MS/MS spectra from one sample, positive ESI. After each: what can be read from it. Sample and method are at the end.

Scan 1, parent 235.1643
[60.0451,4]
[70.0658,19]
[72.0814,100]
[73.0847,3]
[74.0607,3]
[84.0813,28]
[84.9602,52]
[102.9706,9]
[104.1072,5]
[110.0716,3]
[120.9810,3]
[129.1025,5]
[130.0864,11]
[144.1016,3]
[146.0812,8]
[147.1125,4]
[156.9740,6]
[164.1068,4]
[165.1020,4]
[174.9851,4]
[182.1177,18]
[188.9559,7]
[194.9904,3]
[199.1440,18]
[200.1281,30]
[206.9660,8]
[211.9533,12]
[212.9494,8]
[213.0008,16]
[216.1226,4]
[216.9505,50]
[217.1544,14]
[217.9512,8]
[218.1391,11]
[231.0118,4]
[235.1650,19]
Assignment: Ion formula probably C10H23N2O4+. tR 0.2 min.
Peak assignments: 60.0451: C2H6NO+ | 70.0658: C4H8N+ | 72.0814: C4H10N+ | 84.0813: C5H10N+ | 104.1072: C5H14NO+ | 129.1025: C6H13N2O+ | 130.0864: C6H12NO2+ | 146.0812: C6H12NO3+ | 165.1020: C9H13N2O+ | 182.1177: C10H16NO2+ | 199.1440: C10H19N2O2+ | 200.1281: C10H18NO3+ | 217.1544: C10H21N2O3+ | 218.1391: C10H20NO4+ | 235.1650: precursor

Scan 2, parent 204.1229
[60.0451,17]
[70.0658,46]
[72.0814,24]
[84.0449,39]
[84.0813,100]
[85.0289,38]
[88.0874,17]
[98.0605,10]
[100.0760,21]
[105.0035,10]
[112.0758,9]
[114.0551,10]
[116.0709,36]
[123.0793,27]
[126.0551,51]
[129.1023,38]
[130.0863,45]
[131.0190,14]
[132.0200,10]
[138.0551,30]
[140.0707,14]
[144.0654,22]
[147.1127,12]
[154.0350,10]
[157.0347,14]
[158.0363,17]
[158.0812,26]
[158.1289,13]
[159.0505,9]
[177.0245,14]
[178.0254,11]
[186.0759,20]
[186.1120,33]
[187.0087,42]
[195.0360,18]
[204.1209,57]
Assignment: Ranked ion formulas (unconfirmed): C9H18NO4+ (score 0.89, explains 73%). Under C9H18NO4+: main product ions: 186.1120 C9H16NO3+, 158.0812 C7H12NO3+, 144.0654 C6H10NO3+, 140.0707 C7H10NO2+, 138.0551 C7H8NO2+, 130.0863 C6H12NO2+, 126.0551 C6H8NO2+, 116.0709 C5H10NO2+, 114.0551 C5H8NO2+, 112.0758 C6H10NO+, 100.0760 C5H10NO+, 98.0605 C5H8NO+, 85.0289 C4H5O2+, 84.0813 C5H10N+, 84.0449 C4H6NO+, 72.0814 C4H10N+, 70.0658 C4H8N+, 60.0451 C2H6NO+. Neutral losses: H2O to 186.1120, C2H6O to 158.0812, C5H8O4 to 72.0814. tR 0.3 min.

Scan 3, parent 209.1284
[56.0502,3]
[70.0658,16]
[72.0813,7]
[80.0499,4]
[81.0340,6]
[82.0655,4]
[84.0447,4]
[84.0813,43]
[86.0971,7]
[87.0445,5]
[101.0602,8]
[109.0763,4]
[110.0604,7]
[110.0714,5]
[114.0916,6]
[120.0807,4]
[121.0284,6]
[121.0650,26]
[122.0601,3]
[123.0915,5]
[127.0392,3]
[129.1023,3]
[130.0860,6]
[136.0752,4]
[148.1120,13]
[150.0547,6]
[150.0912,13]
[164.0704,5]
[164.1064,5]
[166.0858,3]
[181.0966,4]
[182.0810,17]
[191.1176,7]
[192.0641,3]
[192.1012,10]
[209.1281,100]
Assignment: Composition C11H17N2O2+; not identified further. This scan alone may not settle the call. tR 0.4 min.
Peak assignments: 56.0502: C3H6N+ | 70.0658: C4H8N+ | 72.0813: C4H10N+ | 80.0499: C5H6N+ | 81.0340: C5H5O+ | 82.0655: C5H8N+ | 84.0447: C4H6NO+ | 84.0813: C5H10N+ | 86.0971: C5H12N+ | 87.0445: C4H7O2+ | 101.0602: C5H9O2+ | 109.0763: C6H9N2+ | 110.0604: C6H8NO+ | 114.0916: C6H12NO+ | 120.0807: C8H10N+ | 121.0284: C7H5O2+ | 121.0650: C8H9O+ | 122.0601: C7H8NO+ | 123.0915: C7H11N2+ | 129.1023: C6H13N2O+ | 130.0860: C6H12NO2+ | 136.0752: C8H10NO+ | 148.1120: C10H14N+ | 150.0547: C8H8NO2+ | 150.0912: C9H12NO+ | 164.0704: C9H10NO2+ | 164.1064: C10H14NO+ | 166.0858: C9H12NO2+ | 181.0966: C9H13N2O2+ | 191.1176: C11H15N2O+ | 209.1281: precursor

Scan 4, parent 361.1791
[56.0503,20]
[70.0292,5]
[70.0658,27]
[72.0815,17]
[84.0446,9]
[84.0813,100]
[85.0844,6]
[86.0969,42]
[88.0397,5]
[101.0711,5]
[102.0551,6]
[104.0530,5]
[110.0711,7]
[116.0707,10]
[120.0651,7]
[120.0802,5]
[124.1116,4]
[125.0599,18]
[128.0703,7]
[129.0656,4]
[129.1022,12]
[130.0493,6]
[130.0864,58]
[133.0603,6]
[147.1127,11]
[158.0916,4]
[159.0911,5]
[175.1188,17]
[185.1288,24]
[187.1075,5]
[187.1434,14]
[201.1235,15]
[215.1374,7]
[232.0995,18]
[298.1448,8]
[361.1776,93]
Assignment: Small ions: 147.1127 C6H15N2O2+, 120.0651 C4H10NO3+, 116.0707 C5H10NO2+, 110.0711 C5H8N3+, 102.0551 C4H8NO2+, 101.0711 C4H9N2O+, 86.0969 C5H12N+, 84.0813 C5H10N+, 84.0446 C4H6NO+, 72.0815 C4H10N+, 70.0658 C4H8N+, 56.0503 C3H6N+. Often a marker: 86.0969 (leucine or isoleucine immonium), 84.0813 (lysine or pipecolate immonium), 70.0658 (proline immonium); isomers are possible. tR 0.5 min.

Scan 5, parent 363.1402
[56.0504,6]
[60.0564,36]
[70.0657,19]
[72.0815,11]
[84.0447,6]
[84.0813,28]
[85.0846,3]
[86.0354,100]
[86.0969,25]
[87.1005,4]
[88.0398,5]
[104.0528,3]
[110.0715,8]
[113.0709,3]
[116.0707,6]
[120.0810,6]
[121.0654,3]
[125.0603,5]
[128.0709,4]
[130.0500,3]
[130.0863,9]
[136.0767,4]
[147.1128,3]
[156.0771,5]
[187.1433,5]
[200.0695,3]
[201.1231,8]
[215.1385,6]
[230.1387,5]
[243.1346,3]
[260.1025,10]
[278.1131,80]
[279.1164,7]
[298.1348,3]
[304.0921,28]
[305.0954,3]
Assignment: Ranked ion formulas (unconfirmed): C15H19N6O5+ (score 0.09, explains 97%). Small ions: 156.0771 C6H10N3O2+, 125.0603 C7H9O2+, 120.0810 C8H10N+, 116.0707 C5H10NO2+, 110.0715 C5H8N3+, 88.0398 C3H6NO2+, 86.0969 C5H12N+, 84.0813 C5H10N+, 84.0447 C4H6NO+, 72.0815 C4H10N+, 70.0657 C4H8N+, 56.0504 C3H6N+. Often a marker: 86.0969 (leucine or isoleucine immonium), 84.0813 (lysine or pipecolate immonium), 70.0657 (proline immonium); isomers are possible. tR 0.6 min.

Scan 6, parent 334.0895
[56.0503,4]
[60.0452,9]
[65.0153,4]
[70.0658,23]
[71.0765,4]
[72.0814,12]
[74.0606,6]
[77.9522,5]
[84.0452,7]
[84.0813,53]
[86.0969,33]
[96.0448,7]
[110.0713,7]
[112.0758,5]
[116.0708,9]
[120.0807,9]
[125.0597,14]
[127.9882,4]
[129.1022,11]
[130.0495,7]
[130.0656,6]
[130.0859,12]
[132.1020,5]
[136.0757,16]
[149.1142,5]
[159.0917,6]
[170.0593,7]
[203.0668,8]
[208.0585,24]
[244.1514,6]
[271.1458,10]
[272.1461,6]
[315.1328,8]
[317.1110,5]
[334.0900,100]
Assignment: Small ions: 159.0917 C10H11N2+, 130.0656 C9H8N+, 130.0495 C5H8NO3+, 120.0807 C8H10N+, 116.0708 C5H10NO2+, 110.0713 C5H8N3+, 96.0448 C5H6NO+, 86.0969 C5H12N+, 84.0813 C5H10N+, 84.0452 C4H6NO+, 74.0606 C3H8NO+, 72.0814 C4H10N+, 70.0658 C4H8N+, 60.0452 C2H6NO+, 56.0503 C3H6N+. Often a marker: 120.0807 (phenylalanine immonium), 86.0969 (leucine or isoleucine immonium), 84.0813 (lysine or pipecolate immonium); isomers are possible. tR 0.6 min.

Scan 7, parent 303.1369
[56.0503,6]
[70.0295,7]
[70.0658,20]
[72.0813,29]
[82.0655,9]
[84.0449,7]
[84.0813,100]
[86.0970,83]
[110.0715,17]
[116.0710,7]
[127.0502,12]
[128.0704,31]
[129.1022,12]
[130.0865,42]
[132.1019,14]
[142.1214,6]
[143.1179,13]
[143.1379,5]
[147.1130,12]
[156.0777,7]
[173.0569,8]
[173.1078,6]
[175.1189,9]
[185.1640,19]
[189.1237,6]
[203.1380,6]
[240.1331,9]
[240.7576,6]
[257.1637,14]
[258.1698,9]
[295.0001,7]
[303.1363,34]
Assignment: Ranked ion formulas (unconfirmed): C13H23N2O4S+ (score 0.43, explains 80%). Small ions: 173.1078 C11H13N2+, 147.1130 C6H15N2O2+, 130.0865 C6H12NO2+, 127.0502 C5H7N2O2+, 116.0710 C5H10NO2+, 110.0715 C5H8N3+, 86.0970 C5H12N+, 84.0813 C5H10N+, 84.0449 C4H6NO+, 82.0655 C5H8N+, 72.0813 C4H10N+, 70.0658 C4H8N+, 70.0295 C3H4NO+, 56.0503 C3H6N+. Often a marker: 110.0715 (histidine immonium), 86.0970 (leucine or isoleucine immonium), 84.0813 (lysine or pipecolate immonium); isomers are possible. tR 0.7 min.

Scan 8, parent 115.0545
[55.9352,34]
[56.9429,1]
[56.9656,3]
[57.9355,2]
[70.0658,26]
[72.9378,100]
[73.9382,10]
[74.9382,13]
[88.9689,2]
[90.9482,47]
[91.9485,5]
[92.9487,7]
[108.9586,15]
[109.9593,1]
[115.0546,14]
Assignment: Reads as inorganic or metal-containing ion. tR 1.2 min.

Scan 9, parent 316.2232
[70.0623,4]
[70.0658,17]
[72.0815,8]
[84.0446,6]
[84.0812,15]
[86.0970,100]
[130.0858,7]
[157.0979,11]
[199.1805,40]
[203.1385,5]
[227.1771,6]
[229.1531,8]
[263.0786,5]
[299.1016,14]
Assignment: C15H30N3O4+; most likely C15H29N3O4 as [M+H]+. No structure assigned. This scan alone may not settle the call. tR 1.3 min.
Peak assignments: 70.0658: C4H8N+ | 72.0815: C4H10N+ | 84.0446: C4H6NO+ | 84.0812: C5H10N+ | 86.0970: C5H12N+ | 130.0858: C6H12NO2+ | 157.0979: C7H13N2O2+ | 199.1805: C11H23N2O+ | 203.1385: C9H19N2O3+

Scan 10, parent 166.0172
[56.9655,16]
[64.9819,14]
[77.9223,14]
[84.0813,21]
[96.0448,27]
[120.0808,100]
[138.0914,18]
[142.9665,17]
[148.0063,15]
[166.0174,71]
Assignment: Neutral losses: H2O to 148.0063. tR 1.6 min.

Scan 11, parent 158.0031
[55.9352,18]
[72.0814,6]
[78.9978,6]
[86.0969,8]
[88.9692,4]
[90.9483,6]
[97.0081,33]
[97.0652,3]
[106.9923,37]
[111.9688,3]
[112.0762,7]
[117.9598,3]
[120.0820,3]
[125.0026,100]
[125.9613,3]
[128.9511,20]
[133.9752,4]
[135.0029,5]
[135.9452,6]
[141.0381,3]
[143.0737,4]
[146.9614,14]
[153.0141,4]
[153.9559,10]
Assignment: Unassigned. tR 2.0 min.

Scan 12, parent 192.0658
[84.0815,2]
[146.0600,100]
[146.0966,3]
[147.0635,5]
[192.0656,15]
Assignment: C10H10NO3+; most likely C10H9NO3 as [M+H]+. No structure assigned. tR 2.0 min.
Candidates for C10H9NO3 [M+H]+, with the chance of each: 5-hydroxyindole-3-acetic acid, O=C(O)Cc1c[nH]c2ccc(O)cc12, p=32% | 5-oxo-4,6-dihydro-1H-quinoline-2-carboxylic acid, O=C(O)C1=CCC2=C(C=CCC2=O)N1, p=3% | something else, p=65%
Peak assignments: 146.0600: C9H8NO+ | 192.0656: precursor

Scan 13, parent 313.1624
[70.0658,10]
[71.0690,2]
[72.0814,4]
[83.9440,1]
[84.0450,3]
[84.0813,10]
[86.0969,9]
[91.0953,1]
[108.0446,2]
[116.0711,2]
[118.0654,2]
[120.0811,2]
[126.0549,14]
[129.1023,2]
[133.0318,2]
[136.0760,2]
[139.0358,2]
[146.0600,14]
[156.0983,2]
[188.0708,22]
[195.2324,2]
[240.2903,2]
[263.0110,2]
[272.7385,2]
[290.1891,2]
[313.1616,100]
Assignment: Small ions: 136.0760 C8H10NO+, 120.0811 C8H10N+, 118.0654 C8H8N+, 116.0711 C5H10NO2+, 108.0446 C6H6NO+, 86.0969 C5H12N+, 84.0813 C5H10N+, 84.0450 C4H6NO+, 72.0814 C4H10N+, 70.0658 C4H8N+. Often a marker: 86.0969 (leucine or isoleucine immonium), 84.0813 (lysine or pipecolate immonium), 70.0658 (proline immonium); isomers are possible. tR 2.2 min.

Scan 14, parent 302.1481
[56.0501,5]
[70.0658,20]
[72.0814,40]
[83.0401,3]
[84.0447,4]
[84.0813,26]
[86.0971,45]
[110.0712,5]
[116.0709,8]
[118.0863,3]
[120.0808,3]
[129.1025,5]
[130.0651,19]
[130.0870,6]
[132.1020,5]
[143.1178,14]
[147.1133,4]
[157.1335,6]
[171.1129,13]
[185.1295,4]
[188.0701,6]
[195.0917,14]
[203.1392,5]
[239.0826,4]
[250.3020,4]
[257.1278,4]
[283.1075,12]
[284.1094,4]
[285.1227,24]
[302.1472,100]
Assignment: Ranked ion formulas (unconfirmed): C16H20N3O3+ (score 0.72, explains 89%). Top candidate: [M+H]+ of C16H19N3O3. Under C16H20N3O3+: assigned ions: 285.1227 C16H17N2O3+, 257.1278 C15H17N2O2+, 239.0826 C14H11N2O2+, 195.0917 C13H11N2+, 188.0701 C11H10NO2+, 171.1129 C8H15N2O2+, 147.1133 C6H15N2O2+, 143.1178 C7H15N2O+, 132.1020 C6H14NO2+, 130.0870 C6H12NO2+, 130.0651 C9H8N+, 129.1025 C6H13N2O+, 120.0808 C8H10N+, 118.0863 C5H12NO2+, 116.0709 C5H10NO2+, 110.0712 C5H8N3+, 86.0971 C5H12N+, 84.0813 C5H10N+, 84.0447 C4H6NO+, 72.0814 C4H10N+, 70.0658 C4H8N+, 56.0501 C3H6N+. Neutral losses: NH3 to 285.1227. tR 2.2 min.

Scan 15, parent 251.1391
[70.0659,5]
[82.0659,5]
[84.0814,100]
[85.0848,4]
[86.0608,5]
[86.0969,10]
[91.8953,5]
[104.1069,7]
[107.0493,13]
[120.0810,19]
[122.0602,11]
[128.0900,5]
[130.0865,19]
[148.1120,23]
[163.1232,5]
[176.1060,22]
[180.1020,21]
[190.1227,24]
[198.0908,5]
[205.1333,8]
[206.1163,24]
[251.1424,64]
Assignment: Ranked ion formulas (unconfirmed): C13H19N2O3+ (score 0.87, explains 81%). Top candidate: [M+H]+ of C13H18N2O3. Under C13H19N2O3+: peaks explained: 205.1333 C12H17N2O+, 198.0908 C13H12NO+, 190.1227 C12H16NO+, 180.1020 C10H14NO2+, 163.1232 C10H15N2+, 148.1120 C10H14N+, 130.0865 C6H12NO2+, 122.0602 C7H8NO+, 120.0810 C8H10N+, 107.0493 C7H7O+, 104.1069 C5H14NO+, 86.0969 C5H12N+, 86.0608 C4H8NO+, 84.0814 C5H10N+, 82.0659 C5H8N+, 70.0659 C4H8N+. tR 2.4 min.

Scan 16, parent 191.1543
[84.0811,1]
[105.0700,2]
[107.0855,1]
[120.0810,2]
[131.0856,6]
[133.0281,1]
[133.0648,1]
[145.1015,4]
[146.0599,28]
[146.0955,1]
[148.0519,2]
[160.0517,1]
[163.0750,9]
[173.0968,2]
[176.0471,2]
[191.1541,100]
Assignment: Ion formula probably C12H19N2+. Another ion of the same compound would help confirm this. tR 2.5 min.

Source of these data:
Species: Rattus norvegicus
Mass spectrometer: Q Exactive
Preparation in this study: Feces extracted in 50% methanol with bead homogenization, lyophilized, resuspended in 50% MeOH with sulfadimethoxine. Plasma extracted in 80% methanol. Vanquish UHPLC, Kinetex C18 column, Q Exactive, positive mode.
Sample: strain: Sprague Dawley; extract: methanol-water methanol-water (1:1); treatment: prebiotic diet (GOS and polydextrose); latitude and longitude as deposited: 42.06 N, 87.67 W; method: C18 reverse phase, positive mode, Q Exactive; material: feces; time: time point 1
Title: ONR Primary - Stool and Plasma
Repository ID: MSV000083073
